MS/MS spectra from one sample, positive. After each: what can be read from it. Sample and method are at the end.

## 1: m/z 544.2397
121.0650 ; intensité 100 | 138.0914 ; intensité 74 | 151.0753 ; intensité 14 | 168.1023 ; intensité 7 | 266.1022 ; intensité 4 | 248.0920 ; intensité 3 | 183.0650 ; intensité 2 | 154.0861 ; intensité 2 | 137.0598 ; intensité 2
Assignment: Best ion formula, uncertain: C25H38NO12+. Retention 117 s.

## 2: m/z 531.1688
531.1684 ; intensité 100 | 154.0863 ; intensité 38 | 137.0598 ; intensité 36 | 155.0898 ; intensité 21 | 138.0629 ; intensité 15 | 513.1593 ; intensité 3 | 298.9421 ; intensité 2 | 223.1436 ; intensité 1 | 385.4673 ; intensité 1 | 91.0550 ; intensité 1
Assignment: Best ion formula, uncertain: C21H32NaO14+. Another ion of the same compound would help confirm this. Retention 135 s.

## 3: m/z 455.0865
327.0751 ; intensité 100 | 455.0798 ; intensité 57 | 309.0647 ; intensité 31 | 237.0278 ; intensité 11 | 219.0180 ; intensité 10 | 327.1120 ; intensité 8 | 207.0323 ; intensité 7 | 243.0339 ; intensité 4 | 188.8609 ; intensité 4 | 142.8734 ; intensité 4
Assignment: Formula candidates: C17H19N4O9S+ 0.61; C18H20N2O10P+ 0.11; C25H15N2O7+ 0.09. If right, neutral C17H18N4O9S, [M+H]+. Under C17H19N4O9S+: fragments: 243.0339 C11H7N4OS+, 237.0278 C5H9N4O5S+, 207.0323 C7H11O5S+. Retention 238 s.

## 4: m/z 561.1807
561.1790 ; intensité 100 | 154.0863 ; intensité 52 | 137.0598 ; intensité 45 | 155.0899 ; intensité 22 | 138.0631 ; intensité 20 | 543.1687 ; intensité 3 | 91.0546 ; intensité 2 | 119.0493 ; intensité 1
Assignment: Formula candidates: C23H30N4NaO11+ 0.12; C29H29N4O6S+ 0.11. Retention 134 s.

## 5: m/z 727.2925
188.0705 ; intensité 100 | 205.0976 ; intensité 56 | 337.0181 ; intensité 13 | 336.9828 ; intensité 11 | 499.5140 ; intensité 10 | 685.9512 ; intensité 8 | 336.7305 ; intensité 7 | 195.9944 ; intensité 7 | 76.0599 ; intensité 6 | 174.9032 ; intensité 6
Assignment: Best ion formula, uncertain: C33H47N2O16+. Another ion of the same compound would help confirm this. Retention 200 s.

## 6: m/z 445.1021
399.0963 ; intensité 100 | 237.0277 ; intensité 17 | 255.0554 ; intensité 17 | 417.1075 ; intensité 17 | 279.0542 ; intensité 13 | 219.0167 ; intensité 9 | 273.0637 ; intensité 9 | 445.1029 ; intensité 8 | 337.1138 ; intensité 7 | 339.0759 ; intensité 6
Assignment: Formula candidates: C16H21N4O9S+ 0.67. If right, neutral C16H20N4O9S, [M+H]+. Under C16H21N4O9S+: fragments: 417.1075 C15H21N4O8S+, 399.0963 C15H19N4O7S+, 255.0554 C9H11N4O3S+, 219.0167 C4H11O8S+. Precursor loses CO to 417.1075, CH2O2 to 399.0963. Retention 142 s.

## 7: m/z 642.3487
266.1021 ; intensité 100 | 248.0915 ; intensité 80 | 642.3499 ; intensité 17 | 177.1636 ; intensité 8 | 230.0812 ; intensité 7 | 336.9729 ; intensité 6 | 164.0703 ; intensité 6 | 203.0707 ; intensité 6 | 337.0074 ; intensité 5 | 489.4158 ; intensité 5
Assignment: Formula candidates: C32H52NO12+ 0.55. If right, neutral C32H48O12, [M+NH4]+. Retention 255 s.

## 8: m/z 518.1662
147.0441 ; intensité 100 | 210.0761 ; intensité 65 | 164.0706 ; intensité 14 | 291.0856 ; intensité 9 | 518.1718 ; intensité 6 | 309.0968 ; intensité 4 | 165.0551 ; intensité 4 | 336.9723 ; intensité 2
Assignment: Formula candidates: C25H28NO11+ 0.83. If right, neutral C25H24O11, [M+NH4]+. Retention 238 s.

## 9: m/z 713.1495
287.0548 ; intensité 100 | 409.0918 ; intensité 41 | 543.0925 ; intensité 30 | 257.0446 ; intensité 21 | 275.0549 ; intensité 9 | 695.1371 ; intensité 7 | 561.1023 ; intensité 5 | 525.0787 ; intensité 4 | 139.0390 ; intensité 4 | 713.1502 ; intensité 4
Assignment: Formula candidates: C29H33N2O17S+ 0.47. Retention 247 s.

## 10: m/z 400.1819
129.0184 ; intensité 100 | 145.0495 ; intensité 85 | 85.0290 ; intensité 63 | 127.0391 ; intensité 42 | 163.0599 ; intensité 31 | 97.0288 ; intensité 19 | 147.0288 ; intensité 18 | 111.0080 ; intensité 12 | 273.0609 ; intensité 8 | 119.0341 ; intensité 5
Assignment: Ion C15H30NO11+, likely [M+NH4]+ of C15H26O11; structure open. Retention 206 s.
Candidates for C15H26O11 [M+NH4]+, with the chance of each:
  0.26 C=CCOC1OC(CO)C(OC2OC(CO)C(O)C(O)C2O)C(O)C1O
  0.09 C=CCOC1OC(COC2OC(CO)C(O)C(O)C2O)C(O)C(O)C1O
  0.09 C=CCOC1OC(CO)C(O)C(O)C1OC1OC(CO)C(O)C(O)C1O
  0.06 C=CCOC1OC(CO)C(O)C(OC2OC(CO)C(O)C(O)C2O)C1O
  0.50 other

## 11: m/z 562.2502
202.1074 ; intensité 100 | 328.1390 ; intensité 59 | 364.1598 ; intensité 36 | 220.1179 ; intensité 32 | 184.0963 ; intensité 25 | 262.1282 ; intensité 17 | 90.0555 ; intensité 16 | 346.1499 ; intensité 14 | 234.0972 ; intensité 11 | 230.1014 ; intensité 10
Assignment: Assigned ions: 364.1598 C15H26NO9+, 328.1390 C15H22NO7+, 220.1179 C9H18NO5+, 202.1074 C9H16NO4+. Best ion formula, uncertain: C25H40NO13+. Retention 241 s.

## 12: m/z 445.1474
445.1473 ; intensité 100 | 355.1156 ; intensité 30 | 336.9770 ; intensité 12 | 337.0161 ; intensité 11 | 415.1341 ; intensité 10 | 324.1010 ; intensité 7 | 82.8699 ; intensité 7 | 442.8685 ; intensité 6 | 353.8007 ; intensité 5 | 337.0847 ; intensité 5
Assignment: Best ion formula, uncertain: C21H26NaO9+. Another ion of the same compound would help confirm this. Retention 203 s.

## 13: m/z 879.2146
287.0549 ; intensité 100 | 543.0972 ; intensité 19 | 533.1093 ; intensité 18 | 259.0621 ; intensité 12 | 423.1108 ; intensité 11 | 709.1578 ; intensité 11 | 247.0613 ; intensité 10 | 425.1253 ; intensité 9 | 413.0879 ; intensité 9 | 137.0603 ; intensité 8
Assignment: Best ion formula, uncertain: C37H44NaO23+. Another ion of the same compound would help confirm this. Retention 263 s.

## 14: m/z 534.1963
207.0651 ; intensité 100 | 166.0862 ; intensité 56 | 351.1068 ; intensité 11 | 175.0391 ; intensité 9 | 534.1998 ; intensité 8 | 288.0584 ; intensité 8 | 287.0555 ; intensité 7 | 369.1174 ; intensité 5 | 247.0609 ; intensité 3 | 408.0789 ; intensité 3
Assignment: Best ion formula, uncertain: C26H32NO11+. Retention 238 s.

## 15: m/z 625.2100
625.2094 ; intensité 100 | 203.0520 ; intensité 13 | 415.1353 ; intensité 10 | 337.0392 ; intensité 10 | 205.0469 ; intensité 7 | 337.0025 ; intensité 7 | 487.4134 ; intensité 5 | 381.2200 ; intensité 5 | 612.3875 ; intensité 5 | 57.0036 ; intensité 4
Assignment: Main product ions: 415.1353 C20H24NaO8+, 205.0469 C9H10NaO4+, 203.0520 C6H12NaO6+. Best ion formula, uncertain: C27H38NaO15+. Retention 165 s.

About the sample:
Organism: Cinnamomum verum
Mass spectrometer: Orbitrap Fusion
Material: leaf
Setting: botanical garden, adult live plants
Project: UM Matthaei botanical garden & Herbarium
Tags: Plant peptides
MassIVE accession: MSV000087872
